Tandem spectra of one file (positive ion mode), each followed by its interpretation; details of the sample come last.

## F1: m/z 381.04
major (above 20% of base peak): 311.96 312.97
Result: Reads as inorganic or metal-containing ion. Retention time: 27.5 min. CE 35.

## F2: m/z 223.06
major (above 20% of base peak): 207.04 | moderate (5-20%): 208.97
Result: Reads as siloxane background ion. This scan alone may not settle the call. Retention time: 27.2 min. CE 35.

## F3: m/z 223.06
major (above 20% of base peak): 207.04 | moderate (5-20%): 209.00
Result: Reads as siloxane background ion. This scan alone may not settle the call. Retention time: 27.1 min. CE 35.

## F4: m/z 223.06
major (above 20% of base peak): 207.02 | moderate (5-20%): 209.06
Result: Reads as siloxane background ion. This scan alone may not settle the call. Retention time: 27.5 min. CE 35.

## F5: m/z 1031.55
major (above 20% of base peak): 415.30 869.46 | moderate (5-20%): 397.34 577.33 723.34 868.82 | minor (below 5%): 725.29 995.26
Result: Ion C51H83O21+, likely [M+H]+ of C51H82O21; structure open. This scan alone may not settle the call. Retention time: 24.1 min. CE 35.
Candidates, with the chance of each: Protodioscin, CC(CCC1(O)OC2CC3C4CC=C5CC(OC6OC(CO)C(OC7OC(C)C(O)C(O)C7O)C(O)C6OC6OC(C)C(O)C(O)C6O)CCC5(C)C4CCC3(C)C2C1C)COC1OC(CO)C(O)C(O)C1O as [M+H-H2O]+, p=0.06; CC1CCC2(OC1)OC1CC3C4CC=C5CC(OC6OC(CO)C(OC7OC(C)C(OC8OC(CO)C(O)C(O)C8O)C(O)C7O)C(O)C6OC6OC(C)C(O)C(O)C6O)CCC5(C)C4CCC3(C)C1C2C as [M+H]+, p=0.03; Balanitin 5, CC1CCC2(OC1)OC1CC3C4CC=C5CC(OC6OC(CO)C(OC7OC(CO)C(O)C(OC8OC(C)C(O)C(O)C8O)C7O)C(O)C6OC6OC(C)C(O)C(O)C6O)CCC5(C)C4CCC3(C)C1C2C as [M+H]+, p=0.03; CC1CCC2(OC1)OC1CC3C4CC=C5CC(OC6OC(CO)C(O)C(OC7OC(C)C(OC8OC(CO)C(O)C(O)C8O)C(O)C7O)C6OC6OC(C)C(O)C(O)C6O)CCC5(C)C4CCC3(C)C1C2C as [M+H]+, p=0.03; none of these, p=0.85

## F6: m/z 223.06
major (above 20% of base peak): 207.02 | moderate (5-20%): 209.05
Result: Reads as siloxane background ion. This scan alone may not settle the call. Retention time: 27.1 min. CE 35.

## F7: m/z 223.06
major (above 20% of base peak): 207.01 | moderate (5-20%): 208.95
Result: Reads as siloxane background ion. This scan alone may not settle the call. Retention time: 27.3 min. CE 35.

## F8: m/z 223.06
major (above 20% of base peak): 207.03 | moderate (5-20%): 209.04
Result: Reads as siloxane background ion. This scan alone may not settle the call. Retention time: 27.2 min. CE 35.

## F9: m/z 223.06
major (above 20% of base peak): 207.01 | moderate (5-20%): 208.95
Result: Reads as siloxane background ion. This scan alone may not settle the call. Retention time: 27.3 min. CE 35.

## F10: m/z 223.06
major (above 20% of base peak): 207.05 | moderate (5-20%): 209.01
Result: Reads as siloxane background ion. This scan alone may not settle the call. Retention time: 27.5 min. CE 35.

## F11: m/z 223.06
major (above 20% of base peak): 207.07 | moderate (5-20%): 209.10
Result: Reads as siloxane background ion. This scan alone may not settle the call. Retention time: 27.4 min. CE 35.

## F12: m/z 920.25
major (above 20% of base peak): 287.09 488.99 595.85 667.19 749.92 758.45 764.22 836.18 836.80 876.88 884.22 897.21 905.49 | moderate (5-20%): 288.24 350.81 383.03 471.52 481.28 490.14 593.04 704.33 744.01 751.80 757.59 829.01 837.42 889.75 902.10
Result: Best ion formula, uncertain: C42H47O23+. What was isolated is the M+1 isotope of that ion. Retention time: 22.6 min. CE 35.

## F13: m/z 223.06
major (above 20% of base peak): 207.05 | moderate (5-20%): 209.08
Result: Reads as siloxane background ion. This scan alone may not settle the call. The spectrum may be mixed. Retention time: 26.3 min. CE 35.

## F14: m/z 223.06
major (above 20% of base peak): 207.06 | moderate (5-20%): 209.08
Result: Reads as siloxane background ion. This scan alone may not settle the call. Retention time: 27.2 min. CE 35.

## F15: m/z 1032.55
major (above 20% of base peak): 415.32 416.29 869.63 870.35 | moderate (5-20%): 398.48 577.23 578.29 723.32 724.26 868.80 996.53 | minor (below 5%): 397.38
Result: Best ion formula, uncertain: C51H83O21+. What was isolated is the M+1 isotope of that ion. Retention time: 24.1 min. CE 35.

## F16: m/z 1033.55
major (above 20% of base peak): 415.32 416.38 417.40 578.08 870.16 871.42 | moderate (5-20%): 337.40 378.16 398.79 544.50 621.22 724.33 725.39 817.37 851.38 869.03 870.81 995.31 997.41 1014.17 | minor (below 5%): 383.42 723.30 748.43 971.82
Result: Best ion formula, uncertain: C51H83O21+. What was isolated is the M+2 isotope of that ion. Retention time: 24.1 min. CE 35.

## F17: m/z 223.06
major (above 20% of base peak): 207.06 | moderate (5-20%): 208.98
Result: Reads as siloxane background ion. This scan alone may not settle the call. Retention time: 27.3 min. CE 35.

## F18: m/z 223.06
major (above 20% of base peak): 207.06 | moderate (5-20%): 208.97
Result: Reads as siloxane background ion. This scan alone may not settle the call. Retention time: 27.4 min. CE 35.

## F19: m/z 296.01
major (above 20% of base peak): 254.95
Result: Reads as inorganic or metal-containing ion. Retention time: 26.5 min. CE 35.

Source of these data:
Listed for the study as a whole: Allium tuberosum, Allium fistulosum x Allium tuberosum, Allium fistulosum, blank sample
Acquired on: LTQ-FT (Thermo Fisher Scientific)
Sample metadata: organism: Allium fistulosum; cultivar: Nissatonegi; tissue: leaf
Dataset: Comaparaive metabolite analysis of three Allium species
